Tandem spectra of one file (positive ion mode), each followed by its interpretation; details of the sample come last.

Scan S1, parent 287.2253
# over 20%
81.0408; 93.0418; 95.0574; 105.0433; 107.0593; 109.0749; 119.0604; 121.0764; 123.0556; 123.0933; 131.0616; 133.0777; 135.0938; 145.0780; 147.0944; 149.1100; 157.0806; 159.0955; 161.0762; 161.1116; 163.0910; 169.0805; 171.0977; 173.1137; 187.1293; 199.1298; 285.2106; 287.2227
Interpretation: Formula: undetermined. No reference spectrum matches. Eluted at 6.1 min.

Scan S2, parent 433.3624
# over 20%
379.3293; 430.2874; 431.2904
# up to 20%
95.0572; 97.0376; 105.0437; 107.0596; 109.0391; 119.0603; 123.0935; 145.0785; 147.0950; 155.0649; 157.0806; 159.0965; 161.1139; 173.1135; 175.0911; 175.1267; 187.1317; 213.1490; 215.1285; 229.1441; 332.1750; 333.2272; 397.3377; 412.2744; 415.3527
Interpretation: Precursor loses 3 H2O to 379.3293. Low-mass fragments fit 119.0603 C7H7N2+, 109.0391 C5H5N2O+. Formula: undetermined. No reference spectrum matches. Eluted at 6.2 min.

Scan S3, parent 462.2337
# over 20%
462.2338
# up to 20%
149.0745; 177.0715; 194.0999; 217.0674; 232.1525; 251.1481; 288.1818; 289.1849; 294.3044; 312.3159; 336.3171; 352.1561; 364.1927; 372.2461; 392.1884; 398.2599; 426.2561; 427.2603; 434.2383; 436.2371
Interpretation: Precursor loses CO to 434.2383, HCl to 426.2561. Formula: undetermined. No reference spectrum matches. Eluted at 6.3 min.

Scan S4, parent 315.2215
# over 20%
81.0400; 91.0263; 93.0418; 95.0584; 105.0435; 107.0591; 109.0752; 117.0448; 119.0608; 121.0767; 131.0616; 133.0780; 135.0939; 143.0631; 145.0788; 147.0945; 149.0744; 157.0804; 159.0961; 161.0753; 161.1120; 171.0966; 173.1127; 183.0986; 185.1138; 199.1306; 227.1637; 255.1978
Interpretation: Formula: undetermined. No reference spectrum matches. Eluted at 6.3 min.

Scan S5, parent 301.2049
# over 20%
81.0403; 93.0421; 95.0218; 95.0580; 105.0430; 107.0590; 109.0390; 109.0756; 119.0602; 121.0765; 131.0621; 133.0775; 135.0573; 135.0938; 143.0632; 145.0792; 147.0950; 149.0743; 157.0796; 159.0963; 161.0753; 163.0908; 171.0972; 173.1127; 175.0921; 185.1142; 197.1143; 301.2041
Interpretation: Low-mass fragments fit 109.0756 C6H9N2+. Formula: undetermined. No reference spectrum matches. Eluted at 6.3 min.

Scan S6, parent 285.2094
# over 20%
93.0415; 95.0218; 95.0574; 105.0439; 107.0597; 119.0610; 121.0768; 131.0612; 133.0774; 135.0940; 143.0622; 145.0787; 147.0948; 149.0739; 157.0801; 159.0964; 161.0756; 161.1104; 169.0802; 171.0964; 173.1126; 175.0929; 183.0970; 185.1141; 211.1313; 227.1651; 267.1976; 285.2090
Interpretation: Precursor loses H2O to 267.1976. Formula: undetermined. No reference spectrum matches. Eluted at 6.4 min.

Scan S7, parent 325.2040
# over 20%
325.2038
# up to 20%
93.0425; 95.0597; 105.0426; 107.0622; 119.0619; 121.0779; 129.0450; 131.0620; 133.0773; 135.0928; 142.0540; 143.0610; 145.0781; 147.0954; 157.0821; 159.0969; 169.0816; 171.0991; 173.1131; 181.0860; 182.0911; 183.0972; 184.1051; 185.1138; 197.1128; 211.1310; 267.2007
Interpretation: Low-mass fragments fit 129.0450 C8H5N2+. Formula: undetermined. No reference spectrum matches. Eluted at 6.4 min.

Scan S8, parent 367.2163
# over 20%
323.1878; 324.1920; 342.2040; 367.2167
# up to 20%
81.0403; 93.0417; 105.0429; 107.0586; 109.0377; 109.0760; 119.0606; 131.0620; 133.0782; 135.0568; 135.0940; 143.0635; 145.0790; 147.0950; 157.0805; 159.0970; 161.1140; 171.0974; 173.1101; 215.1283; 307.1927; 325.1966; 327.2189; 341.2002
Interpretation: Low-mass fragments fit 119.0606 C7H7N2+, 109.0760 C6H9N2+. Formula: undetermined. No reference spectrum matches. Eluted at 6.4 min.

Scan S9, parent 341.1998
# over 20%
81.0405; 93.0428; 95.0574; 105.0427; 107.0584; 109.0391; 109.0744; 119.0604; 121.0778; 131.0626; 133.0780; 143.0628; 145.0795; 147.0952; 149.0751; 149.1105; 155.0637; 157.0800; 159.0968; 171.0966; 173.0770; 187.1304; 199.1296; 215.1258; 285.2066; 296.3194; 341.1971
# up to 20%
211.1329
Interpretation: Low-mass fragments fit 119.0604 C7H7N2+, 109.0391 C5H5N2O+. Formula: undetermined. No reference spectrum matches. Eluted at 6.4 min.

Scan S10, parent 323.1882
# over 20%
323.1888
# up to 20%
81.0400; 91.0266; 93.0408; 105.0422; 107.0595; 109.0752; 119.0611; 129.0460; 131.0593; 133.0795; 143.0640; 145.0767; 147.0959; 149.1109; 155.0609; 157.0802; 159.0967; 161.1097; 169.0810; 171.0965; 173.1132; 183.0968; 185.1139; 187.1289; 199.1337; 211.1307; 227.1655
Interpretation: Low-mass fragments fit 155.0609 C10H7N2+. Formula: undetermined. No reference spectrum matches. Eluted at 6.5 min.

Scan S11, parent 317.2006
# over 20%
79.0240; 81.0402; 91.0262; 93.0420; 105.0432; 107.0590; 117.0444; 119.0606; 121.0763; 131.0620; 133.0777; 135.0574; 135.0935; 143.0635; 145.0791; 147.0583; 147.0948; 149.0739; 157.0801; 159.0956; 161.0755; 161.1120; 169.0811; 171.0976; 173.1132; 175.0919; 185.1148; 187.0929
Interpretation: Low-mass fragments fit 119.0606 C7H7N2+, 117.0444 C7H5N2+. Formula: undetermined. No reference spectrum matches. Eluted at 6.5 min.

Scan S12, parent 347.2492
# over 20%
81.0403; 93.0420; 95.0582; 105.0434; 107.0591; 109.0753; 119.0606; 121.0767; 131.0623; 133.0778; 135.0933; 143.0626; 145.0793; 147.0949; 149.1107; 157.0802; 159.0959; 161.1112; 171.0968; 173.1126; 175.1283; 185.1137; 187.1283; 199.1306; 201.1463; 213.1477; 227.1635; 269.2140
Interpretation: Low-mass fragments fit 119.0606 C7H7N2+. Formula: undetermined. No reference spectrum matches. Eluted at 6.6 min.

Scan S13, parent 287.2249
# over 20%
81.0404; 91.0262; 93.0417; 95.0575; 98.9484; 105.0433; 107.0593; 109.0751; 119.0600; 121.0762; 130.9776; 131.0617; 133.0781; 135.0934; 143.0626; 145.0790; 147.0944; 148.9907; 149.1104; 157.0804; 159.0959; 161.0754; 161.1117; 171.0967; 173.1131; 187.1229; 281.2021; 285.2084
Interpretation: Formula: undetermined. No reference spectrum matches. Eluted at 6.6 min.

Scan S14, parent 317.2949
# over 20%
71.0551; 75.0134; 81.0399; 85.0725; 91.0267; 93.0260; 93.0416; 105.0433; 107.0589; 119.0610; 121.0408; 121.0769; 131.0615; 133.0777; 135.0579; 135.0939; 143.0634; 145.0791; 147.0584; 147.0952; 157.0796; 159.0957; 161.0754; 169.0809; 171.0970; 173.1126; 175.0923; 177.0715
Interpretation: Formula: undetermined. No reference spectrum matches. Eluted at 6.6 min.

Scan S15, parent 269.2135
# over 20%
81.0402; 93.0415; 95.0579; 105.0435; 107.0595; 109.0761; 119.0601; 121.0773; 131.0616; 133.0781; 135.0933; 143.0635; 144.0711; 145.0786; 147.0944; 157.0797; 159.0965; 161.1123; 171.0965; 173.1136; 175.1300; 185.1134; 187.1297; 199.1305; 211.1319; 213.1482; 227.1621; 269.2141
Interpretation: Formula: undetermined. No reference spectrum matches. Eluted at 6.7 min.

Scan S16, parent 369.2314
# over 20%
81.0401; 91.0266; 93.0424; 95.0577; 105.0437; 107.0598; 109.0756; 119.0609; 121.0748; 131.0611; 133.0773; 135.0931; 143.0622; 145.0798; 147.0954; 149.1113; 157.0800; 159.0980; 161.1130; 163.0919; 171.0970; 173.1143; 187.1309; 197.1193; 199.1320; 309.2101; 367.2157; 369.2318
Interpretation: Precursor loses C2H4O2 to 309.2101. Low-mass fragments fit 119.0609 C7H7N2+, 109.0756 C6H9N2+. Formula: undetermined. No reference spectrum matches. Eluted at 6.7 min.

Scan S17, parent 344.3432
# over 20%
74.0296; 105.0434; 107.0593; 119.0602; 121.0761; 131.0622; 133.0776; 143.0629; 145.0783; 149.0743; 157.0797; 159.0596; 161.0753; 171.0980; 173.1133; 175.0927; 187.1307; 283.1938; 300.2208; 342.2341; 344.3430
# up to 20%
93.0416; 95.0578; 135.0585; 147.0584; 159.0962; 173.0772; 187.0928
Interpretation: Low-mass fragments fit 119.0602 C7H7N2+. Formula: undetermined. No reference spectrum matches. Eluted at 6.7 min.

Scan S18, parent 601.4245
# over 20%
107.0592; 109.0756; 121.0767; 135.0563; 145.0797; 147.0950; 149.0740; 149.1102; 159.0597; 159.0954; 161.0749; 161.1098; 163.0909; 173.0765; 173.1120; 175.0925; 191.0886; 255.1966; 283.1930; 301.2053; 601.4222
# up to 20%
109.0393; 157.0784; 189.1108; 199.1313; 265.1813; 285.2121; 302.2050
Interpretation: Low-mass fragments fit 109.0756 C6H9N2+, 109.0393 C5H5N2O+. Formula: undetermined. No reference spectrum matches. Eluted at 6.8 min.

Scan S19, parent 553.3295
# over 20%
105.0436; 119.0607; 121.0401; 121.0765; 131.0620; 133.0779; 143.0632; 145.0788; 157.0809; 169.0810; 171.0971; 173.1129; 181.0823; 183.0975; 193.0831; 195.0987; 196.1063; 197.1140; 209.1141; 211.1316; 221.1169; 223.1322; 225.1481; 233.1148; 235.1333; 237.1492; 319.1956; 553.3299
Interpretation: Low-mass fragments fit 119.0607 C7H7N2+. Formula: undetermined. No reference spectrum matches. Eluted at 6.8 min.

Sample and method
Organism or sample type: Sarcophyton glaucum
Mass spectrometer: maXis
Preparation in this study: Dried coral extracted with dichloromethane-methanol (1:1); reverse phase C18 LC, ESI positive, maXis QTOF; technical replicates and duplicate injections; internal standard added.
This injection: strain: S. glaucum clade D; latitude and longitude as deposited: 7.26 N, 134.52 E; extract: dichloromethane-methanol (1:1); method: C18 reverse phase, ESI positive, maXis; material: soft coral crude extract; setting: Short Drop-Off, outer slope
Title: Sarcophyton coral samples from Palau
Accession: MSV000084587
